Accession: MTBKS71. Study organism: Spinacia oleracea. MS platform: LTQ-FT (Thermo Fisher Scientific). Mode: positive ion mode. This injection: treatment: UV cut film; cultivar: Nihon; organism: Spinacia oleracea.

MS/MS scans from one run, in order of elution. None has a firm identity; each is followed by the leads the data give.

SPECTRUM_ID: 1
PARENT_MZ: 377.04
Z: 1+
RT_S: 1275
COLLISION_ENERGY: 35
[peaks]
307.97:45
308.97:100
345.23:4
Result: Reads as inorganic or metal-containing ion. Estimated probability 0.65.

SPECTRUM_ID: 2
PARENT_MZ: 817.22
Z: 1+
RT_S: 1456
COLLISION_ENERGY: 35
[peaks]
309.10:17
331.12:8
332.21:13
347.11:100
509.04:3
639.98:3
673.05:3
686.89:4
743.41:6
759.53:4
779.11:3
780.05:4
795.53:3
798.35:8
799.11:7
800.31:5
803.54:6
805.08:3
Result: Ion formula probably C38H41O20+. Estimated probability 0.54.

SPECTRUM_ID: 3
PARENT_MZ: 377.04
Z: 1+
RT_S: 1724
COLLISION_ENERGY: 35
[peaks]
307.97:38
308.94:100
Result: Reads as inorganic or metal-containing ion. Estimated probability 0.80.

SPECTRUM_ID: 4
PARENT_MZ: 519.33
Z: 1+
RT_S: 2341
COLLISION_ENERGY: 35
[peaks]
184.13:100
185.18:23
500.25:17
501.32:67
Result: Tentatively the lipid LPC 18:3 (C26H48NO7P, [M+H]+). What was isolated is the M+1 isotope of that ion. Estimated probability 0.67.

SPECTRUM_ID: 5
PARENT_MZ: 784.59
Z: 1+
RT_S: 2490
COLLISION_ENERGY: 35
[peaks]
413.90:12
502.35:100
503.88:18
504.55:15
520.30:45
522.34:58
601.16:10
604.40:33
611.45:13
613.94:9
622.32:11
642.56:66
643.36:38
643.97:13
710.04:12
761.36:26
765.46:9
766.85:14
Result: Ion formula probably C44H83NO8P+. Estimated probability 0.57.

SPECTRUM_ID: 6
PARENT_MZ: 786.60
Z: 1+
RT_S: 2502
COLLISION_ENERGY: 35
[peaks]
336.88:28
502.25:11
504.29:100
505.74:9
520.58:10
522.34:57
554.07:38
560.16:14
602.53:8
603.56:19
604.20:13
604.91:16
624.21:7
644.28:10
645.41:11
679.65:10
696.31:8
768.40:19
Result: Ion formula probably C44H85NO8P+. Estimated probability 0.61.

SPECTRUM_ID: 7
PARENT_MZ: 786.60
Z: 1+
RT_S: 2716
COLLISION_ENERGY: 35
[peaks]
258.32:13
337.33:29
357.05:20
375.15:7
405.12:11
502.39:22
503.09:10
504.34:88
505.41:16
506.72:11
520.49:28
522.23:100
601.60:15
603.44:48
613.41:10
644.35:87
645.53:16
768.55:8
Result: Ion formula probably C44H85NO8P+.

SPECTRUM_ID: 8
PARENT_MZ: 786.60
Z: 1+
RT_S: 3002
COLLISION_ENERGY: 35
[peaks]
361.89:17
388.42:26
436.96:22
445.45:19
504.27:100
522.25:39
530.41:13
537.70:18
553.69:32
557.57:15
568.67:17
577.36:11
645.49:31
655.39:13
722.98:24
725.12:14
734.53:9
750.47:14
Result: Ion formula probably C44H85NO8P+.

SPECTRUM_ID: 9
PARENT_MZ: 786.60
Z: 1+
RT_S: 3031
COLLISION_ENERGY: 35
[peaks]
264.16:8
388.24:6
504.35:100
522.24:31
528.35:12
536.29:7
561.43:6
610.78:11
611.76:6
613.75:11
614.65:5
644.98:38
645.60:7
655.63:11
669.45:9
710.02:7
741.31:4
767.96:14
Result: Ion formula probably C44H85NO8P+.
